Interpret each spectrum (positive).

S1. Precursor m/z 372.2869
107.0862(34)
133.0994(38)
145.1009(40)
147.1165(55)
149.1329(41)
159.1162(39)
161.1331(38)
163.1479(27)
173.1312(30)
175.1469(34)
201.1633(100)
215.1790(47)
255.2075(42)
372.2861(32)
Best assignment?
Ion formula probably C24H38NO2+. Class: Steroids and steroid derivatives. Observed at 277 s.
Peak assignments: m/z 372.2861 C24H38NO2+ precursor; m/z 215.1790 C16H23+; m/z 201.1633 C15H21+; m/z 175.1469 C13H19+; m/z 173.1312 C13H17+; m/z 163.1479 C12H19+; m/z 161.1331 C12H17+; m/z 159.1162 C12H15+; m/z 149.1329 C11H17+; m/z 147.1165 C11H15+; m/z 145.1009 C11H13+; m/z 133.0994 C10H13+; m/z 107.0862 C8H11+

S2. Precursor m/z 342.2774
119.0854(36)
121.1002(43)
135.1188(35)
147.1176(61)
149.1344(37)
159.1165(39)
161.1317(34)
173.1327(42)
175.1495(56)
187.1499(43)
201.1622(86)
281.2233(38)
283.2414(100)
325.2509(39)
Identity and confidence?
Likely formula C23H39NO3 ([M+H-2H2O]+, ion C23H36NO+). Class: Steroids and steroid derivatives. Observed at 280 s.
Candidates for C23H39NO3 [M+H-2H2O]+, with the chance of each: CC(CC(N)=O)C1CCC2C3C(O)CC4CC(O)CCC4(C)C3CCC12C, p=29%; CC(CC(N)=O)C1CCC2C3CCC4CC(O)CCC4(C)C3CC(O)C12C, p=26%; none of these, p=45%
Peak assignments: m/z 325.2509 C23H33O+; m/z 283.2414 C21H31+; m/z 281.2233 C21H29+; m/z 201.1622 C15H21+; m/z 175.1495 C13H19+; m/z 173.1327 C13H17+; m/z 161.1317 C12H17+; m/z 159.1165 C12H15+; m/z 147.1176 C11H15+; m/z 121.1002 C9H13+; m/z 119.0854 C9H11+

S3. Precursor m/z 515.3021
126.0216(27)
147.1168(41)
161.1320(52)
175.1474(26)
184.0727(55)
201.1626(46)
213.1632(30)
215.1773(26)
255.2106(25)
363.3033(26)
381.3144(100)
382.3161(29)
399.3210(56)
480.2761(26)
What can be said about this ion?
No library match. No confident formula. By mass alone: 147.1168 C11H15+. Observed at 289 s.

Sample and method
Source given for the study: animalia
Acquired on: maXis
Preparation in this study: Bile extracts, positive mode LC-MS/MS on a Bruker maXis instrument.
Method: positive mode LC-MS/MS, maXis
Material: bile
Project: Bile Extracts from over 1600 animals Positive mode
